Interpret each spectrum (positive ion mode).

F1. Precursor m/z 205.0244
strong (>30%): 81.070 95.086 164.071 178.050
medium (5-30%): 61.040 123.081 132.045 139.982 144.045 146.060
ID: By mass alone: 81.070 C6H9+. RT = 143 s

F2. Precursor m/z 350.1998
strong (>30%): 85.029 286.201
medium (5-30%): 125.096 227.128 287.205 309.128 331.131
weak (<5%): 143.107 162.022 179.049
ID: Tentative composition C16H32NO5S+. Confidence 0.52. RT = 144 s.
Assigned peaks: 85.029 C4H5O2+; 125.096 C8H13O+; 143.107 C8H15O2+; 227.128 C12H19O4+; 286.201 C15H28NO4+

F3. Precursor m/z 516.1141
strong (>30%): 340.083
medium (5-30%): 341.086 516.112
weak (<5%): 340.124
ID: Ranked ion formulas (unconfirmed): C16H28N3O12P2+, score 0.89. If right, neutral C16H27N3O12P2, [M+H]+. Precursor loses C6H8O6 to 340.083. RT = 144 s

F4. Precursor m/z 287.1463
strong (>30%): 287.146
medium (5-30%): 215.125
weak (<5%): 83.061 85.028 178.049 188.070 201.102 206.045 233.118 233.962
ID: By mass alone: 85.028 C4H5O2+, 83.061 C4H7N2+. RT = 145 s

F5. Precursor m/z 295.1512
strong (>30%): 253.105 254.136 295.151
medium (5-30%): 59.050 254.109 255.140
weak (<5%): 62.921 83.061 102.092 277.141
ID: Tentative composition C14H24NaO5+. This ion alone may not settle the call. RT = 146 s

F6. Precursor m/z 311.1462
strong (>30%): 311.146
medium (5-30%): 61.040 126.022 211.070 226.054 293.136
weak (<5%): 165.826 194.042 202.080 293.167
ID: Tentative composition C14H24NaO6+. RT = 146 s

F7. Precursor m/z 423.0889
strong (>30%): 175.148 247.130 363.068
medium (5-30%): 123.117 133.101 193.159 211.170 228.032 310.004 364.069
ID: Ranked ion formulas (unconfirmed): C15H23N2O8S2+, score 0.63. If C15H23N2O8S2+: main product ions: 363.068 C13H19N2O6S2+, 310.004 C9H12NO7S2+, 228.032 C9H10NO4S+, 211.170 C13H23O2+, 193.159 C13H21O+, 175.148 C13H19+, 133.101 C10H13+, 123.117 C9H15+. Precursor loses C2H4O2 to 363.068. RT = 146 s

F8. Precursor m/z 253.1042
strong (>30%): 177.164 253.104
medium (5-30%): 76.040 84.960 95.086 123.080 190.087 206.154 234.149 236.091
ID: Tentative composition C11H18NaO5+. The call may need more than this one scan. RT = 147 s

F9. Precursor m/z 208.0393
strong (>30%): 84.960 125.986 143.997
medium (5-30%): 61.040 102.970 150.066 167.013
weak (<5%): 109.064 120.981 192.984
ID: Likely calcium adduct ion: CaC7H10N3O2+. Confidence 0.60. RT = 147 s

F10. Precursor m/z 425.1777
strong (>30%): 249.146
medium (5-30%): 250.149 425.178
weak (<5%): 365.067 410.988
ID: Tentative composition C19H30NaO9+. Confidence 0.74. RT = 147 s.
Assigned peaks: 249.146 C13H22NaO3+; 425.178 precursor

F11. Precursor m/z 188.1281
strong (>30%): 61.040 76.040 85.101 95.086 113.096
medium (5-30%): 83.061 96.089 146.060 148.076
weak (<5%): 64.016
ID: C9H18NO3+; most likely C9H17NO3 as [M+H]+. No structure assigned. Class: Carboxylic acids and derivatives. Confidence 0.96. RT = 148 s.
Chance of each structure for C9H17NO3 [M+H]+: 11% N-Heptanoylglycine, CCCCCCC(=O)NCC(=O)O; 89% other
Assigned peaks: 76.040 C2H6NO2+; 85.101 C6H13+; 95.086 C7H11+; 113.096 C7H13O+

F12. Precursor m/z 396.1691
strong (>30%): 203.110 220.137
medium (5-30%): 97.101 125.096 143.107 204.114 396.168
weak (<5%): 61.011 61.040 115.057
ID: Tentative composition C16H30NO8S+. Confidence 0.78. RT = 148 s.
Assigned peaks: 97.101 C7H13+; 115.057 C6H11S+; 125.096 C8H13O+; 143.107 C8H15O2+; 203.110 C10H19O2S+; 220.137 C10H22NO2S+; 396.168 precursor

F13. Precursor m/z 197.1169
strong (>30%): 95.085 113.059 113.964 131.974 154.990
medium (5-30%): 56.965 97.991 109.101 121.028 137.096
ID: Tentative composition C11H17O3+. Much of the strong signal is not assigned to this ion. RT = 148 s

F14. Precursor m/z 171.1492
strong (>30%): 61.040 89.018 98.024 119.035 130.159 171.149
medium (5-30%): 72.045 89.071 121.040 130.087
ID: Tentative composition C9H19N2O+. The call may need more than this one scan. Much of the strong signal is not assigned to this ion. RT = 149 s

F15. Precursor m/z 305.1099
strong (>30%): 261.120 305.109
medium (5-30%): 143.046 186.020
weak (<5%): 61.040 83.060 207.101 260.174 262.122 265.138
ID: Precursor loses CO2 to 261.120. By mass alone: 83.060 C4H7N2+. RT = 149 s

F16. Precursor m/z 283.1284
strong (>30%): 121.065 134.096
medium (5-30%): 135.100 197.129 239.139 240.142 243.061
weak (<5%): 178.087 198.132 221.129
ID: Ranked ion formulas (unconfirmed): C13H19N2O5+, score 0.76. If right, neutral C13H18N2O5, [M+H]+. If C13H19N2O5+: peaks explained: 239.139 C12H19N2O3+, 197.129 C10H17N2O2+, 178.087 C10H12NO2+, 134.096 C9H12N+, 121.065 C8H9O+. Precursor loses CO2 to 239.139, C3H2O3 to 197.129. RT = 149 s

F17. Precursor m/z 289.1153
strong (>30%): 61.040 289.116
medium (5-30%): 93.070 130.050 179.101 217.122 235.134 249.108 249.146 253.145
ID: By mass alone: 130.050 C5H8NO3+, 93.070 C7H9+. RT = 149 s

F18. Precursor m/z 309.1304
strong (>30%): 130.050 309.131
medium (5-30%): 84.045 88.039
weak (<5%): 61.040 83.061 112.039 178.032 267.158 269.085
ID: Ranked ion formulas (unconfirmed): C12H17N6O4+, score 0.58. If right, neutral C12H16N6O4, [M+H]+. If C12H17N6O4+: fragments: 130.050 C5H8NO3+, 112.039 C5H6NO2+, 88.039 C3H6NO2+, 84.045 C4H6NO+, 83.061 C4H7N2+. RT = 150 s

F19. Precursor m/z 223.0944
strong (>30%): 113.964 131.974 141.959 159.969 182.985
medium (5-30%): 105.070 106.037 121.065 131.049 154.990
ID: By mass alone: 121.065 C8H9O+. RT = 151 s

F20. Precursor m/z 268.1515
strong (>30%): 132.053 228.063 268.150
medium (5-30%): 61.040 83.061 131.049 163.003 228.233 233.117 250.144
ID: No confident match or formula. RT = 152 s

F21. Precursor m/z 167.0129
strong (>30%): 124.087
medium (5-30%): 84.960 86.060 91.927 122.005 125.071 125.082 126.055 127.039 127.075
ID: No confident match or formula. RT = 153 s

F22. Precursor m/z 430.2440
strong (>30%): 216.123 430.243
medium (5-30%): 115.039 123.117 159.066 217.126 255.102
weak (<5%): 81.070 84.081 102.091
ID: [M+H]+ of C21H35NO8, probably COC(=O)CCC(=O)OCCN1C(C)(C)CC(OC(=O)CCC(=O)OC)CC1(C)C. Class: Carboxylic acids and derivatives. Confidence 0.76. RT = 153 s.
Chance of each structure for C21H35NO8 [M+H]+: 76% COC(=O)CCC(=O)OCCN1C(C)(C)CC(OC(=O)CCC(=O)OC)CC1(C)C; 24% other
Assigned peaks: 81.070 C6H9+; 102.091 C5H12NO+; 115.039 C5H7O3+ (*C(=O)CCC(=O)OC); 123.117 C9H15+; 159.066 C7H11O4+ (*CCOC(=O)CCC(=O)OC); 216.123 C10H18NO4+; 430.243 precursor

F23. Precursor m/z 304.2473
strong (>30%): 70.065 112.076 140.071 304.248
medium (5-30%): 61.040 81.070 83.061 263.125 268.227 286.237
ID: Ranked ion formulas (unconfirmed): C16H34NO4+, score 0.79. If right, neutral C16H33NO4, [M+H]+. If C16H34NO4+: main product ions: 286.237 C16H32NO3+, 268.227 C16H30NO2+, 140.071 C7H10NO2+, 112.076 C6H10NO+, 81.070 C6H9+, 70.065 C4H8N+. Precursor loses H2O to 286.237, 2 H2O to 268.227. RT = 154 s

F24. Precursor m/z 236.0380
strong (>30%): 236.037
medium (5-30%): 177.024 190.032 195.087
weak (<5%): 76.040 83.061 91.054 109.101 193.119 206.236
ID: Precursor loses CH2O2 to 190.032. By mass alone: 91.054 C7H7+, 76.040 C2H6NO2+. RT = 155 s

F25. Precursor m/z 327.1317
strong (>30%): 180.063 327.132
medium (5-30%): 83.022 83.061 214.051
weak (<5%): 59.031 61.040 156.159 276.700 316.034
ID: Tentative composition C16H20N2NaO4+. Class: Carboxylic acids and derivatives. Confidence 0.71. RT = 156 s.
Chance of each structure for C16H20N2O4 [M+Na]+: 24% CC(=O)N1CCCC1C(=O)NC(Cc1ccccc1)C(=O)O; 7% CC=CC(=O)NC(C)C(=O)NC(Cc1ccccc1)C(=O)O; 69% other
Assigned peaks: 83.061 C4H7N2+; 180.063 C7H11NNaO3+; 327.132 precursor

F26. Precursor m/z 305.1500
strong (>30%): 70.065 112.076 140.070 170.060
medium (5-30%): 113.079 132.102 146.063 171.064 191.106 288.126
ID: Tentative composition C16H21N2O4+. This ion alone may not settle the call. Confidence 0.68. RT = 156 s.
Assigned peaks: 70.065 C4H8N+; 112.076 C6H10NO+; 132.102 C6H14NO2+; 140.070 C7H10NO2+; 170.060 C11H8NO+; 191.106 C12H15O2+

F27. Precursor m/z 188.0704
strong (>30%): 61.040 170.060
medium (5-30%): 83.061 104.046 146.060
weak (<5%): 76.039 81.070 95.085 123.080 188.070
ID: Tentative composition C11H10NO2+. Much of the strong signal is not assigned to this ion. RT = 157 s

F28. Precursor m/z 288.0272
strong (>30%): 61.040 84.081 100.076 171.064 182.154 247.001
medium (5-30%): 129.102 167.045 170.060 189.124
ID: By mass alone: 167.045 C7H7N2O3+, 84.081 C5H10N+. RT = 158 s

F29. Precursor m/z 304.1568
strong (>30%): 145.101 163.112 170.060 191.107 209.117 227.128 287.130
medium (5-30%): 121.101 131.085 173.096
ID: Ranked ion formulas (unconfirmed): C14H26NO4S+, score 0.69. If C14H26NO4S+: fragments: 287.130 C14H23O4S+, 227.128 C12H19O4+, 209.117 C12H17O3+, 191.107 C12H15O2+, 173.096 C12H13O+, 163.112 C11H15O+, 145.101 C11H13+, 131.085 C10H11+, 121.101 C9H13+. Precursor loses NH3 to 287.130. RT = 159 s

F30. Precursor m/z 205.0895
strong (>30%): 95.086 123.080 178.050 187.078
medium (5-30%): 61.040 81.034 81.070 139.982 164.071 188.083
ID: Tentative composition C9H17O3S+. The call may need more than this one scan. Confidence 0.55. RT = 159 s.
Assigned peaks: 81.034 C5H5O+; 81.070 C6H9+; 95.086 C7H11+; 123.080 C8H11O+; 187.078 C9H15O2S+

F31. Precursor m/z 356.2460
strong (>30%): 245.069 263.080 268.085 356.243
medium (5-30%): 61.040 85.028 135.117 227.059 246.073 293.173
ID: By mass alone: 135.117 C10H15+, 85.028 C4H5O2+. RT = 160 s

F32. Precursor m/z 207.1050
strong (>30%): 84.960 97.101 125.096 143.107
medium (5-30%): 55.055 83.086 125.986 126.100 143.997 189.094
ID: Likely calcium adduct ion: CaC11H19O+. Confidence 0.53. RT = 160 s

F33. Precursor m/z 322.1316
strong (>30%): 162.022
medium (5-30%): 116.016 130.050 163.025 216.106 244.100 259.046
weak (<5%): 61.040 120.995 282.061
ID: Tentative composition C13H24NO6S+. Confidence 0.51. RT = 161 s.
Assigned peaks: 116.016 C4H6NOS+; 120.995 C3H5O3S+; 130.050 C5H8NO3+; 162.022 C5H8NO3S+; 216.106 C10H18NO2S+; 244.100 C11H18NO3S+

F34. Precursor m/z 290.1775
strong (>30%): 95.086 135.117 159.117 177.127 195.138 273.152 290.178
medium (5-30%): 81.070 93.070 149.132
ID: Ranked ion formulas (unconfirmed): C14H28NO3S+, score 0.85. If right, neutral C14H27NO3S, [M+H]+. If C14H28NO3S+: assigned ions: 273.152 C14H25O3S+, 195.138 C12H19O2+, 177.127 C12H17O+, 159.117 C12H15+, 149.132 C11H17+, 135.117 C10H15+, 95.086 C7H11+, 93.070 C7H9+, 81.070 C6H9+. Precursor loses NH3 to 273.152. RT = 161 s

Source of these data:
Sample origin: Rattus norvegicus
Acquired on: Q Exactive
Preparation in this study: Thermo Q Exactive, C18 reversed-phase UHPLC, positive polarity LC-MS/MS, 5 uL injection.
Material: urine
Method: C18 RP-UHPLC, Q Exactive, positive mode
Tags: Urine, Plasma, metabolomics
